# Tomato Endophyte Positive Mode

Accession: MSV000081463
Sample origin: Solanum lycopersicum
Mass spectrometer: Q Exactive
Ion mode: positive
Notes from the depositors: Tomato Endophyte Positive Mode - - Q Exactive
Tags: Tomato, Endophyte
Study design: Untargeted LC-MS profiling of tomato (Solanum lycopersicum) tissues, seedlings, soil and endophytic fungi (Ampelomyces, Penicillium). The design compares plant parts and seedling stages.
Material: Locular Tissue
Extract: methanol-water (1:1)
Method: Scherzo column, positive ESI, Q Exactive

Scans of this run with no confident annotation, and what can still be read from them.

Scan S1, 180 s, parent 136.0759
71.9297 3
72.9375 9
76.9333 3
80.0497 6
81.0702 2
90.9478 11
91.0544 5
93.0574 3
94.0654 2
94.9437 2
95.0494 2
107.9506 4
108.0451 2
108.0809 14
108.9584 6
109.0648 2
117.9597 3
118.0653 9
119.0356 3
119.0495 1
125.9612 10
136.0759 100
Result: Ion formula C8H10NO+; adduct and structure open.

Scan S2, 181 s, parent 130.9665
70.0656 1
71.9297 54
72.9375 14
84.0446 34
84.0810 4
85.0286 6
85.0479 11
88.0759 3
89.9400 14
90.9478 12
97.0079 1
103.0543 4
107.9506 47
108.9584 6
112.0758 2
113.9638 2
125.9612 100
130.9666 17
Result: Reads as inorganic or metal-containing ion.

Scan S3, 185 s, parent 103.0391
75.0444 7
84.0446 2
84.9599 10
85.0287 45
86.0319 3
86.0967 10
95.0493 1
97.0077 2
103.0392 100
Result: Neutral losses: H2O to 85.0287, CO to 75.0444. Small ions: 85.0287 C4H5O2+, 75.0444 C3H7O2+.

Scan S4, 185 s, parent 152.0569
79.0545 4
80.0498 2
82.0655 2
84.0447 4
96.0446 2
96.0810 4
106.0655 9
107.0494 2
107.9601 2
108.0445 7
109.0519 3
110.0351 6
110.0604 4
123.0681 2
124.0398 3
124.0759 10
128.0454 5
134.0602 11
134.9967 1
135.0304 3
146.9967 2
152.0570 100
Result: Ion formula C5H6N5O+; adduct and structure open.

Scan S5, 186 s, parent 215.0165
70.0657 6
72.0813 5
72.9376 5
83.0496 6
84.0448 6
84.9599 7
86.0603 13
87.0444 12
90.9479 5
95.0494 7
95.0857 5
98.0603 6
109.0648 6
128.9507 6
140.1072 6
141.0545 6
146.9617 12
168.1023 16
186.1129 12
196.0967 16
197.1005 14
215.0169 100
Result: Reads as inorganic or metal-containing ion. A better scan would help confirm this.

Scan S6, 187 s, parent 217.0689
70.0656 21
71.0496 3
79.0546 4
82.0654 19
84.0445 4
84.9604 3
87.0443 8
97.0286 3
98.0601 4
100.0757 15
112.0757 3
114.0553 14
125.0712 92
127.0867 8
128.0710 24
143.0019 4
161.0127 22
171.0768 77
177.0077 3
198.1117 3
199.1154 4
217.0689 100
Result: Small ions: 171.0768 C7H11N2O3+, 125.0712 C6H9N2O+, 114.0553 C5H8NO2+, 87.0443 C4H7O2+, 82.0654 C5H8N+, 70.0656 C4H8N+. Possible markers: 70.0656 (proline immonium).

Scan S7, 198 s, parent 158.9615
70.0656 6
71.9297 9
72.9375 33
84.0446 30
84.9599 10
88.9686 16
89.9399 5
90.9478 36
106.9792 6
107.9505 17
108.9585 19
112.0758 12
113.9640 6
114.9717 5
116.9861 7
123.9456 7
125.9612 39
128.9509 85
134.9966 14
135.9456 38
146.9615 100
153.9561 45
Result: Reads as inorganic or metal-containing ion.

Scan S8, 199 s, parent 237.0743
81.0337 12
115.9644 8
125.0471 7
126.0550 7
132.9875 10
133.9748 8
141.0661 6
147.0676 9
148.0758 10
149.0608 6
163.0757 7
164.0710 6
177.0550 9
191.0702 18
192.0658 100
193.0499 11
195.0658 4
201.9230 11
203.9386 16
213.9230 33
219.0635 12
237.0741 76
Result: Neutral losses: H2O to 219.0635. Small ions: 141.0661 C6H9N2O2+, 126.0550 C6H8NO2+, 81.0337 C5H5O+.
